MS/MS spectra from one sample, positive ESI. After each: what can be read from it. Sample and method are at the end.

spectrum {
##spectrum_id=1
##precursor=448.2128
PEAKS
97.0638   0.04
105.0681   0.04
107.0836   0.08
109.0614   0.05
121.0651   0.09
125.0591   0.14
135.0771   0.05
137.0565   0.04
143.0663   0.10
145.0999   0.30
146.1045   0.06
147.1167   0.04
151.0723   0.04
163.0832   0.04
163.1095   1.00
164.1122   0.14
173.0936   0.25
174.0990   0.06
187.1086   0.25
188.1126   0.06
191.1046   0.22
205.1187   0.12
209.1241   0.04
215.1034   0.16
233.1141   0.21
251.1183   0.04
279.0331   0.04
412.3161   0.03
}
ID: Ion C20H34NO10+, likely [M+NH4]+ of C20H30O10; structure open. A better scan would help confirm this. It comes off at 220 s.
Peak formulas, by exact mass: 97.0638 C6H9O+; 105.0681 C8H9+; 107.0836 C8H11+; 121.0651 C8H9O+; 125.0591 C7H9O2+; 145.0999 C11H13+; 163.1095 C11H15O+; 173.0936 C12H13O+; 187.1086 C13H15O+; 191.1046 C12H15O2+; 205.1187 C13H17O2+; 215.1034 C14H15O2+; 233.1141 C14H17O3+
Possible structures for C20H30O10 [M+NH4]+ (probability): CC(C=CC(=O)O)=CC=CCC(OC1OC(CO)C(O)C(O)C1O)C(C)CC(=O)O 0.36; something else 0.64

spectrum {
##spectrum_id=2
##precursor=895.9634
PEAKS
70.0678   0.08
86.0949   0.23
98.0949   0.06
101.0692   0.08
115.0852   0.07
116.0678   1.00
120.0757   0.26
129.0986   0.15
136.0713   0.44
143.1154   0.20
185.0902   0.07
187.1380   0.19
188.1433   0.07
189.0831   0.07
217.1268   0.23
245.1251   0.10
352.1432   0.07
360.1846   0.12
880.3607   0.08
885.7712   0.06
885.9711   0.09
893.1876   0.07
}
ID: Fragments with one fitting formula: 115.0852 C5H11N2O+, 101.0692 C4H9N2O+, 98.0949 C6H12N+, 86.0949 C5H12N+. Possible markers: 86.0949 (leucine or isoleucine immonium). No confident formula. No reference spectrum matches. It comes off at 262 s.

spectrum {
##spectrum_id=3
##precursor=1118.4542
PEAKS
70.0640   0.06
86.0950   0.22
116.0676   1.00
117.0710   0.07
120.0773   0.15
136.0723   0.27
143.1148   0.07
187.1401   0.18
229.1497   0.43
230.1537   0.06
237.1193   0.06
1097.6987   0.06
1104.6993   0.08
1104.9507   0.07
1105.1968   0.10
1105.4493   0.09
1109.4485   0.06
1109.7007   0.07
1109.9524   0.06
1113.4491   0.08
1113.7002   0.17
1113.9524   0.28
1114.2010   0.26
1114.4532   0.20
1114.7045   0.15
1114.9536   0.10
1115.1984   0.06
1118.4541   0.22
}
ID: Fragments with one fitting formula: 86.0950 C5H12N+, 70.0640 C4H8N+. Possible markers: 86.0950 (leucine or isoleucine immonium). No confident formula. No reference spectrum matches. It comes off at 286 s.

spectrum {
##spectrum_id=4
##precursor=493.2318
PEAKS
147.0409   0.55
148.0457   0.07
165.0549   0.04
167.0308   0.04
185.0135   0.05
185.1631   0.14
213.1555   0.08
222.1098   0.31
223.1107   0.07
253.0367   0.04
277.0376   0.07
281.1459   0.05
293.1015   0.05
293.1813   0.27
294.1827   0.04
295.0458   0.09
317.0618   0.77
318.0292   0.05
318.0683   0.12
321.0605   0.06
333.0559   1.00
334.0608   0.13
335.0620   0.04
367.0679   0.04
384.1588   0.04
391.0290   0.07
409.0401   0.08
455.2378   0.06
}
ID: Ion formula probably C26H34N2NaO6+. Another ion of the same compound would help confirm this. It comes off at 191 s.
Peak formulas, by exact mass: 147.0409 C7H8NaO2+; 165.0549 C9H9O3+; 185.0135 C4H6N2NaO5+; 185.1631 C10H21N2O+; 213.1555 C9H22N2NaO2+; 293.1015 C15H17O6+; 318.0683 C17H13NNaO4+

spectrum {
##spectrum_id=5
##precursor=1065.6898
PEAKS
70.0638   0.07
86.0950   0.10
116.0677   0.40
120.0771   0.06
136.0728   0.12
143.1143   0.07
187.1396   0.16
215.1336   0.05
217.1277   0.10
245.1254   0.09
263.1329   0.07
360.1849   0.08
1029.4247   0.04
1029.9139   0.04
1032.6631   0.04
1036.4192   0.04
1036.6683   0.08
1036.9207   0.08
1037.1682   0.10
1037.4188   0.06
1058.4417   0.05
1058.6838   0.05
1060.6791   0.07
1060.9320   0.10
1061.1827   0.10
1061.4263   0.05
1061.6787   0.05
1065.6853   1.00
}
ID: Fragments with one fitting formula: 86.0950 C5H12N+, 70.0638 C4H8N+. Possible markers: 86.0950 (leucine or isoleucine immonium), 70.0638 (proline immonium). No confident formula. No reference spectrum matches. It comes off at 266 s.

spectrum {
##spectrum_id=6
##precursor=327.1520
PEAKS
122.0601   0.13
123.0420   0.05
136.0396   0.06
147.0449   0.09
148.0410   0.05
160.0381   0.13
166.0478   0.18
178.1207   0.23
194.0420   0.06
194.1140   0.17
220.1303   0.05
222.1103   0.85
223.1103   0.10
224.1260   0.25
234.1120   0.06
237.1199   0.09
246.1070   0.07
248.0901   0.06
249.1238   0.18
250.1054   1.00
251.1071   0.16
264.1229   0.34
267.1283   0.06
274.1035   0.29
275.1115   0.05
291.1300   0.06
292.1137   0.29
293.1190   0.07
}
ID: Ion C15H23N2O6+, likely [M+H]+ of C15H22N2O6; structure open. It comes off at 187 s.
Peak formulas, by exact mass: 122.0601 C7H8NO+; 123.0420 C7H7O2+; 136.0396 C7H6NO2+; 160.0381 C9H6NO2+; 166.0478 C8H8NO3+; 178.1207 C11H16NO+; 194.0420 C9H8NO4+; 220.1303 C13H18NO2+; 222.1103 C12H16NO3+; 224.1260 C12H18NO3+; 234.1120 C13H16NO3+; 237.1199 C12H17N2O3+; 248.0901 C13H14NO4+; 249.1238 C13H17N2O3+; 250.1054 C13H16NO4+; 264.1229 C14H18NO4+; 274.1035 C15H16NO4+; 291.1300 C15H19N2O4+; 292.1137 C15H18NO5+

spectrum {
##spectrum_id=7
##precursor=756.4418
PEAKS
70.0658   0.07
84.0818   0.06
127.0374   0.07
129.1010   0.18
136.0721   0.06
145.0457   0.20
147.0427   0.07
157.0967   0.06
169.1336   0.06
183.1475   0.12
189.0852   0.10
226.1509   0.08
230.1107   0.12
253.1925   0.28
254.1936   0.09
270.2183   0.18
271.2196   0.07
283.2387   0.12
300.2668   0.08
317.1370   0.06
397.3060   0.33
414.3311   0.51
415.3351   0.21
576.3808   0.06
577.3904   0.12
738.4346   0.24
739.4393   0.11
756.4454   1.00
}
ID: Precursor loses H2O to 738.4346, C6H12O6 to 576.3808. Fragments with one fitting formula: 84.0818 C5H10N+, 70.0658 C4H8N+. No confident formula. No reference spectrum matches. It comes off at 233 s.

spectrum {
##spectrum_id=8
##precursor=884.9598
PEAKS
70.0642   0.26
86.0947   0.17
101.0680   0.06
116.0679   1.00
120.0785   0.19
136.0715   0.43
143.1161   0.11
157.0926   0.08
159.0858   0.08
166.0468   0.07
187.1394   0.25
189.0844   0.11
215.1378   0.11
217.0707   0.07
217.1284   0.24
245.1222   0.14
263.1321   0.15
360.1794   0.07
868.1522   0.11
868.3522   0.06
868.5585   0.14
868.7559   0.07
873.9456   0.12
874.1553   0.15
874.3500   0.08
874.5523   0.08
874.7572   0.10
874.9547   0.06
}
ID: Fragments with one fitting formula: 116.0679 C5H10NO2+, 86.0947 C5H12N+, 70.0642 C4H8N+. Possible markers: 86.0947 (leucine or isoleucine immonium), 70.0642 (proline immonium). No confident formula. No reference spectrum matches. It comes off at 270 s.

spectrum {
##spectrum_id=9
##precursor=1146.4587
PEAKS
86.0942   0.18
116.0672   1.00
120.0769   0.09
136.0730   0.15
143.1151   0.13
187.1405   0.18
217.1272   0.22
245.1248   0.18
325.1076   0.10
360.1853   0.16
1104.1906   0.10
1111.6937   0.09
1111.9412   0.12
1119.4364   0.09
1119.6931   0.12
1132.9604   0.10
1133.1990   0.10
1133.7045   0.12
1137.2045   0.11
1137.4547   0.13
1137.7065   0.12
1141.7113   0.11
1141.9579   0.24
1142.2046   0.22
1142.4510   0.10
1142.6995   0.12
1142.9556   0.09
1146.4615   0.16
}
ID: Fragments with one fitting formula: 86.0942 C5H12N+. Possible markers: 86.0942 (leucine or isoleucine immonium). No confident formula. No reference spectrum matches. It comes off at 264 s.

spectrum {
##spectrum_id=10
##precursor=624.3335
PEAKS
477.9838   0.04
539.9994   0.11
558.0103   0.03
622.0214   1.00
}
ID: Ion formula probably C32H50NO11+. This spectrum alone may not be enough to confirm it. Much of the strong signal is not assigned to this ion. It comes off at 223 s.

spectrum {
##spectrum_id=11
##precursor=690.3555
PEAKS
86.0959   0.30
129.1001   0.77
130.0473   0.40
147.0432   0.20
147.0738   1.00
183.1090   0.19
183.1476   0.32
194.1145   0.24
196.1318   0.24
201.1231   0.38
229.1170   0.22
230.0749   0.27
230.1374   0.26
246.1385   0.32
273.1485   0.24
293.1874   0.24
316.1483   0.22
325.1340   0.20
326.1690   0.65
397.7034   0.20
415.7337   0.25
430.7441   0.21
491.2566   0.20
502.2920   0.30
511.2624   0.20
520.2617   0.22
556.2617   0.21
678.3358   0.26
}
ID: Fragments with one fitting formula: 147.0738 C5H11N2O3+, 86.0959 C5H12N+. Possible markers: 86.0959 (leucine or isoleucine immonium). No confident formula. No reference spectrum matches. It comes off at 208 s.

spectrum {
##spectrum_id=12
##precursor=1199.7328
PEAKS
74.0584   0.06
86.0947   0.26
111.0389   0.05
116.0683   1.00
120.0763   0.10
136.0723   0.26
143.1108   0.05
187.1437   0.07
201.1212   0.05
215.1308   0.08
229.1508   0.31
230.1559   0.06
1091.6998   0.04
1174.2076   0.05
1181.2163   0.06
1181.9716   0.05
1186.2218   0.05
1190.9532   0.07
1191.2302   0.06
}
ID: Fragments with one fitting formula: 116.0683 C5H10NO2+, 86.0947 C5H12N+, 74.0584 C3H8NO+. Possible markers: 86.0947 (leucine or isoleucine immonium). No confident formula. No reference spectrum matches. It comes off at 286 s.

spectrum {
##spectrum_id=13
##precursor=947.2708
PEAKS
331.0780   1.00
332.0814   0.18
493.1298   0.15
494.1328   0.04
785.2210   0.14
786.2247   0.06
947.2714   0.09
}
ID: Ion C44H51O23+, likely [M]+ of C44H51O23; structure open. Likely class: Flavonoids. A better scan would help confirm this. It comes off at 200 s.
Peak formulas, by exact mass: 331.0780 C17H15O7+; 785.2210 C38H41O18+; 947.2714 C44H51O23+ precursor
Possible structures for C44H51O23 [M]+ (probability): Malvidin-3-(p-coumaroyl)-rutinoside-5-glucoside, COc1cc(-c2[o+]c3cc(O)cc(OC4OC(CO)C(O)C(O)C4O)c3cc2OC2OC(COC3OC(C)C(OC(=O)C=Cc4ccc(O)cc4)C(O)C3O)C(O)C(O)C2O)cc(OC)c1O 0.42; COc1cc(-c2[o+]c3cc(O)cc(OC4OC(CO)C(O)C(O)C4O)c3cc2OC2OC(COC3OC(C)C(O)C(O)C3O)C(O)C(OC(=O)C=Cc3ccc(O)cc3)C2O)cc(OC)c1O 0.04; something else 0.54

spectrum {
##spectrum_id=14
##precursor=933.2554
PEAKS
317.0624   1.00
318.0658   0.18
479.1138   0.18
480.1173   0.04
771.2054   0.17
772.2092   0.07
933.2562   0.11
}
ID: Likely Petunidin-3-coumaroyl rutinoside-5-glucoside, COc1cc(-c2[o+]c3cc(O)cc(OC4OC(CO)C(O)C(O)C4O)c3cc2OC2OC(COC3OC(C)C(OC(=O)C=Cc4ccc(O)cc4)C(O)C3O)C(O)C(O)C2O)cc(O)c1O or a close isomer (C43H49O23, [M]+). Likely class: Flavonoids. It comes off at 192 s.
Peak formulas, by exact mass: 317.0624 C16H13O7+; 771.2054 C37H39O18+; 933.2562 C43H49O23+ precursor
Possible structures for C43H49O23 [M]+ (probability): Petunidin-3-coumaroyl rutinoside-5-glucoside, COc1cc(-c2[o+]c3cc(O)cc(OC4OC(CO)C(O)C(O)C4O)c3cc2OC2OC(COC3OC(C)C(OC(=O)C=Cc4ccc(O)cc4)C(O)C3O)C(O)C(O)C2O)cc(O)c1O 0.77; COc1cc(-c2[o+]c3cc(O)cc(OC4OC(CO)C(O)C(O)C4O)c3cc2OC2OC(COC3OC(C)C(O)C(O)C3O)C(O)C(OC(=O)C=Cc3ccc(O)cc3)C2O)cc(O)c1O 0.05; COc1cc(-c2[o+]c3cc(O)cc(OC4OC(O)C(O)C(O)C4CO)c3cc2OC2OC(COC3OC(C)C(OC(=O)C=Cc4ccc(O)cc4)C(O)C3O)C(O)C(O)C2O)cc(O)c1O 0.03; something else 0.15

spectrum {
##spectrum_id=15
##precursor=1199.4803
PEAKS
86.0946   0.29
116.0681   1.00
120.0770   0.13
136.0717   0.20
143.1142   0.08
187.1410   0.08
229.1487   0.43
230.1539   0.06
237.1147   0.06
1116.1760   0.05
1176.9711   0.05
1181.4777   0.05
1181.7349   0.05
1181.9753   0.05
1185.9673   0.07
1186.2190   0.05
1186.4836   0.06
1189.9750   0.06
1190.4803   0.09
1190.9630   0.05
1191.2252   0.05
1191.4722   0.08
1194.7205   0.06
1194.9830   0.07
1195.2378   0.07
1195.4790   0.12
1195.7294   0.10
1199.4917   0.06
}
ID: Fragments with one fitting formula: 116.0681 C5H10NO2+, 86.0946 C5H12N+. Possible markers: 86.0946 (leucine or isoleucine immonium). No confident formula. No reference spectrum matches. It comes off at 283 s.

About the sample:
Source: Solanum tuberosum
Mass spectrometer: maXis
Study design: Metabolite profiling of potato samples, probably covering several varieties or preparations with three replicates each. The runs include blanks and standard mixes.
Preparation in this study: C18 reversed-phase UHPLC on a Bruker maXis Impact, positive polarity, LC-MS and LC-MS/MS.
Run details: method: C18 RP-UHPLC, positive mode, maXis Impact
Data set: Food potato 2018
